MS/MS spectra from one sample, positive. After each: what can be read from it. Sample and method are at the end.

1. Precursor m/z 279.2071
263.1106 7
249.1566 6
221.1836 8
220.1751 14
219.1753 100 <C15H23O+ (CH4N2O lost)>
219.0797 4
217.0791 8
189.0649 7
178.0554 6
164.1184 9
163.1156 12
162.0509 7
149.1338 8 <C11H17+ (C5H10N2O2 lost)>
148.0848 8
131.0812 6 <C5H11N2O2+ (C11H16 lost)>
106.0674 12
105.0655 9 <C3H9N2O2+ (C13H18 lost)>
71.0511 7
What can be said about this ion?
Likely formula C16H26N2O2 ([M+H]+, ion C16H27N2O2+). Class: Benzene and substituted derivatives. This scan alone may not settle the call. (p = 0.71). RT 288 s.
Candidates for C16H26N2O2 [M+H]+, with the chance of each: CN(Cc1cc(C(C)(C)C)c(O)c(C(C)(C)C)c1)N=O (in silico): 0.09; (3,5-ditert-butyl-4-hydroxyphenyl)methylurea, CC(C)(C)c1cc(CNC(N)=O)cc(C(C)(C)C)c1O: 0.07; other: 0.84

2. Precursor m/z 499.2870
499.2861 27 <C24H44NaO9+ precursor>
418.2386 12
385.1451 10 <C16H26NaO9+ (C8H18 lost)>
383.1801 9
358.1886 8
357.1937 7 <C18H29O7+ (C6H15NaO2 lost)>
353.2299 100 <C18H34NaO5+ (C6H10O4 lost)>
333.9083 8
330.1675 5
329.1624 17 <C16H25O7+ (C8H19NaO2 lost)>
300.1448 10
275.0189 15
199.0984 8 <C10H15O4+>
183.0993 14 <C8H16NaO3+>
183.0142 11 <C4H7O8+>
170.0671 11
Which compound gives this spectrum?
[M+Na]+ of C24H44O9; a weak lead is CCCCCCCC(CC(=O)O)OC(=O)CC(CCCCC)OC1OC(C)C(O)C(O)C1O or something close to it. Class: Fatty Acyls. (p = 0.51). RT 290 s.
Candidates for C24H44O9 [M+Na]+, with the chance of each: CCCCCCCC(CC(=O)O)OC(=O)CC(CCCCC)OC1OC(C)C(O)C(O)C1O: 0.26; other: 0.74

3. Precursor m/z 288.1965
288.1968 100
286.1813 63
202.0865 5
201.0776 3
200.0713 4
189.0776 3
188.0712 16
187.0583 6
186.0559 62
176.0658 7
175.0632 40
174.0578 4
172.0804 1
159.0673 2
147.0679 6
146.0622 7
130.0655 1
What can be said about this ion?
The ion is C18H26NO2+. RT 292 s.

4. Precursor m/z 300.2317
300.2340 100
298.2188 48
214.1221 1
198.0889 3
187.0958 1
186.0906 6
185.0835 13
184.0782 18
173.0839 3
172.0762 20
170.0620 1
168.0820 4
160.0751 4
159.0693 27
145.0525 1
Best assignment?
The ion is C20H30NO+. RT 298 s.

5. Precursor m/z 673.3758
673.3798 100 <C32H58NaO13+ precursor>
528.3282 7
527.3201 19
503.2497 30
409.1813 7 <C19H30NaO8+>
383.2623 9 <C18H39O8+>
382.2678 22
381.2609 93
357.1859 10
333.1066 17
323.0765 6
316.1101 21
315.1077 68
299.1064 5
295.1308 6
286.2090 6
263.0491 5
211.1291 38 <C10H20NaO3+>
209.0782 5 <C9H14NaO4+>
171.1414 7
171.0694 6
129.0607 12
What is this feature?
[M+Na]+ of C32H58O13; a weak lead is Rha-Rha-C10-C10, CCCCCCCC(CC(=O)O)OC(=O)CC(CCCCCCC)OC1OC(C)C(O)C(O)C1OC1OC(C)C(O)C(O)C1O or something close to it. Class: Fatty Acyls. (p = 0.63). RT 298 s.
Candidates for C32H58O13 [M+Na]+, with the chance of each: Rha-Rha-C10-C10, CCCCCCCC(CC(=O)O)OC(=O)CC(CCCCCCC)OC1OC(C)C(O)C(O)C1OC1OC(C)C(O)C(O)C1O: 0.63; CCCCCCCC(CC(=O)O)OC(=O)CC(CCCCCCC)OC1OC(C)C(O)C(OC2OC(C)C(O)C(O)C2O)C1O: 0.06; CCCCCCCC(CC(=O)O)OC(=O)CC(CCCCCCC)OC1(OC2OC(C)C(O)C(O)C2O)COC(C)C(O)C1O: 0.05; CCCCCC(C)C(CC(=O)O)OC(=O)CC(OC1OC(C)C(O)C(O)C1OC1OC(C)C(O)C(O)C1O)C(C)CCCCC: 0.04; other: 0.22

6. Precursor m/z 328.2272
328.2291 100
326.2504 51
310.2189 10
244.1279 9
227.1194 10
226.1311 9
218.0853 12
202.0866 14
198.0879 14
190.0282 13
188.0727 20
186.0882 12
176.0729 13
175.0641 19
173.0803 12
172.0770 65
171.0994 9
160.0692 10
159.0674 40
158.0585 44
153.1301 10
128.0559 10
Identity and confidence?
Likely formula C21H29NO2 ([M+H]+, ion C21H30NO2+). RT 300 s.

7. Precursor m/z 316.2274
316.2265 100 <C20H30NO2+ precursor>
314.2111 100
298.2179 4
245.1015 4
214.1227 2
202.0848 5 <C12H12NO2+ (C8H18 lost)>
199.0981 2
198.0984 3
189.0811 7
188.0705 30 <C11H10NO2+ (C9H20 lost)>
186.0663 7
176.0702 3
175.0632 40
174.0554 5 <C10H8NO2+ (C10H22 lost)>
173.0808 3
172.0773 12 <C11H10NO+ (C9H20O lost)>
162.0557 14 <C9H8NO2+ (C11H22 lost)>
160.0708 4
159.0664 29
158.0621 3
147.0703 4
146.0579 17
Best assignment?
Likely formula C20H29NO2 ([M+H]+, ion C20H30NO2+). Class: Quinolines and derivatives. (p = 0.96). RT 306 s.
Candidates for C20H29NO2 [M+H]+, with the chance of each: 1-hydroxy-2-undecylquinolin-4-one, CCCCCCCCCCCc1cc(=O)c2ccccc2n1O: 0.50; 3-hydroxy-2-undecyl-1H-quinolin-4-one, CCCCCCCCCCCc1[nH]c2ccccc2c(=O)c1O: 0.07; 2-decyl-1-hydroxy-3-methylquinolin-4-one, CCCCCCCCCCc1c(C)c(=O)c2ccccc2n1O: 0.04; other: 0.39

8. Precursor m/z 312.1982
312.1963 29 <C20H26NO2+ precursor>
310.1989 11
272.1613 12 <C17H22NO2+ (C3H4 lost)>
245.1034 16
227.0886 13
226.0827 13
216.0845 8
214.0934 9
211.0452 8
203.0297 10
202.0879 25 <C12H12NO2+ (C8H14 lost)>
200.0729 15 <C12H10NO2+ (C8H16 lost)>
188.0702 57 <C11H10NO2+ (C9H16 lost)>
186.0568 25 <C11H8NO2+ (C9H18 lost)>
185.0319 8
176.0646 15
175.0647 100
174.0556 28 <C10H8NO2+ (C10H18 lost)>
147.0548 7
146.0575 18
104.0551 11
98.9758 7
Best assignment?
Tentative composition C20H26NO2+. This scan alone may not settle the call. (p = 0.74). RT 307 s.

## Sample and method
Species: Pseudomonas aeruginosa
Instrument: microTOF LC
Study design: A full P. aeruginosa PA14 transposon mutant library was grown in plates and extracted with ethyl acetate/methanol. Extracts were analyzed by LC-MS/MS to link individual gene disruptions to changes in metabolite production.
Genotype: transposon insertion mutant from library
Extract: ethyl acetate/methanol
Strain: PA14
Study: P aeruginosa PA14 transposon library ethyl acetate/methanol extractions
Keywords: proteomics
